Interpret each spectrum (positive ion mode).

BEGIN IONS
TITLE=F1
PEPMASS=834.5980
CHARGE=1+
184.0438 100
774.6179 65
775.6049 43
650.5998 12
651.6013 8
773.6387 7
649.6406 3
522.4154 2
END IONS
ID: A weak lead: PC 40:6, C48H84NO8P, [M+H]+. (p = 0.59). Retention 1190 s.

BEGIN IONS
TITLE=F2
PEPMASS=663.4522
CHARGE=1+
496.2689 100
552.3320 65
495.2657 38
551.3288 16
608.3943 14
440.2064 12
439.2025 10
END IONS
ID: [M+H]+ of C42H63O4P, probably Tris(2,4-di-tert-butylphenyl)phosphate, CC(C)(C)c1ccc(OP(=O)(Oc2ccc(C(C)(C)C)cc2C(C)(C)C)Oc2ccc(C(C)(C)C)cc2C(C)(C)C)c(C(C)(C)C)c1. Retention 1267 s.

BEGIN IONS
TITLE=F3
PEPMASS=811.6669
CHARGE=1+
184.0430 100
793.7062 23
751.6364 17 C46H88O5P+ (CH4N2O lost)
752.6058 7
END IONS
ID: Probably SM 42:3;O2, C47H91N2O6P, as [M+H]+. This scan alone may not settle the call. (p = 0.82). Retention 1343 s.

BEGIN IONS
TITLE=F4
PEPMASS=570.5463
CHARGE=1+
570.5477 100 precursor
95.0853 25 C7H11+
272.2966 18
109.1011 17 C8H13+
225.2214 16 C15H29O+
135.1169 13 C10H15+
121.1011 12 C9H13+
123.1169 9 C9H15+
254.2861 9
97.1012 7 C7H13+
149.1324 6 C11H17+
111.1172 5 C8H15+
137.1326 4 C10H17+
93.0696 3 C7H9+
107.0854 3 C8H11+
207.2107 3 C15H27+
172.2077 2
158.1923 2
END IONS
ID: Tentative composition C35H72NO4+. This scan alone may not settle the call. (p = 0.67). Retention 1355 s.

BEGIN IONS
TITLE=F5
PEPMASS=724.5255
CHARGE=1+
364.2462 100 C21H34NO4+
361.3397 32
706.5548 15
583.5016 3
364.9207 3
266.3157 3
END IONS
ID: Tentative composition C41H75NO7P+. This scan alone may not settle the call. (p = 0.82). Retention 1202 s.

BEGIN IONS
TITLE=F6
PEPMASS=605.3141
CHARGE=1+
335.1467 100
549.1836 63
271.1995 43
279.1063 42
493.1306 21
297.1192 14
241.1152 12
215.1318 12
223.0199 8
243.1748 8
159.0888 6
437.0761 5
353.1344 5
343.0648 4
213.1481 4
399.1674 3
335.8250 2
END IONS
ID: Composition C33H51O6P2+; not identified further. This scan alone may not settle the call. Retention 1210 s.

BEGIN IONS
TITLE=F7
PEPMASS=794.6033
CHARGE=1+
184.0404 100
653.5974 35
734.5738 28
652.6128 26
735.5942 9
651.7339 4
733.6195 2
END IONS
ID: Tentative composition C46H85NO7P+. This scan alone may not settle the call. Retention 1240 s.

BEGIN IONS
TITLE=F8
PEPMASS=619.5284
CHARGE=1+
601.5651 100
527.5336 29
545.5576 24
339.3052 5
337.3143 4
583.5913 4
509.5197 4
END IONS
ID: Tentative composition C39H71O5+. This scan alone may not settle the call. Some main peaks are unassigned, so the spectrum may be mixed. Retention 1346 s.

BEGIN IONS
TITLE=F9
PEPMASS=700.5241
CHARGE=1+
364.2472 100 C21H34NO4+
337.2833 26
682.5604 14
END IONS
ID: Composition C39H75NO7P+; not identified further. This scan alone may not settle the call. (p = 0.94). Retention 1224 s.

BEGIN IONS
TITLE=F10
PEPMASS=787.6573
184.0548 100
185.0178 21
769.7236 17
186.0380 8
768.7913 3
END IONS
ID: Tentative composition C45H90N2O6P+. The selected precursor is its M+2 isotope peak. Retention 1328 s.

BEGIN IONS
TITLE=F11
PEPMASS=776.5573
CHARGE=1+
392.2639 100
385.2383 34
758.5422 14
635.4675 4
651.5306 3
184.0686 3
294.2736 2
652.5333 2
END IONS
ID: Tentative composition C45H79NO7P+. This scan alone may not settle the call. Retention 1289 s.

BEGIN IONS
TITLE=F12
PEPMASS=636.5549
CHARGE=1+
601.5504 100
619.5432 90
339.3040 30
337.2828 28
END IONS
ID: Tentative composition C39H74NO5+. This scan alone may not settle the call. Some main peaks are unassigned, so the spectrum may be mixed. Retention 1343 s.

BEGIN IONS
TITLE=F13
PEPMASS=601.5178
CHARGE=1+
601.5200 100 precursor
95.0853 23 C7H11+
109.1012 17 C8H13+
263.2374 14 C18H31O+
121.1012 13 C9H13+
135.1171 13 C10H15+
545.4943 12 C36H65O3+ (C3H4O lost)
123.1169 11 C9H15+
265.2528 9 C18H33O+
527.4837 8 C36H63O2+ (C3H6O2 lost)
97.1010 8 C7H13+
149.1326 8 C11H17+
137.1327 6 C10H17+
107.0856 6 C8H11+
93.0697 5 C7H9+
163.1483 5 C12H19+
245.2267 5 C18H29+
247.2423 5 C18H31+
END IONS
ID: Tentative composition C39H69O4+. (p = 0.85). Retention 1344 s.

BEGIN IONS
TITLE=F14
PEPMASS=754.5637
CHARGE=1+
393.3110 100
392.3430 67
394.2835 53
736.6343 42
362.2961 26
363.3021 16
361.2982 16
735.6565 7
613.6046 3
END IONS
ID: Tentative composition C43H79NO7P+. The selected precursor is its M+2 isotope peak. (p = 0.55). Retention 1306 s.

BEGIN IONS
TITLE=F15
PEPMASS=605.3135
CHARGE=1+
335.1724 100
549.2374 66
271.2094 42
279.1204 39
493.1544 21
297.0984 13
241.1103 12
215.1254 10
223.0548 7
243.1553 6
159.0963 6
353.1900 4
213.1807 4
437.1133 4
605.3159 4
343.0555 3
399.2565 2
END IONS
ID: Composition C33H51O6P2+; not identified further. Retention 1220 s.

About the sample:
Instrument: LTQ Velos ETD
Study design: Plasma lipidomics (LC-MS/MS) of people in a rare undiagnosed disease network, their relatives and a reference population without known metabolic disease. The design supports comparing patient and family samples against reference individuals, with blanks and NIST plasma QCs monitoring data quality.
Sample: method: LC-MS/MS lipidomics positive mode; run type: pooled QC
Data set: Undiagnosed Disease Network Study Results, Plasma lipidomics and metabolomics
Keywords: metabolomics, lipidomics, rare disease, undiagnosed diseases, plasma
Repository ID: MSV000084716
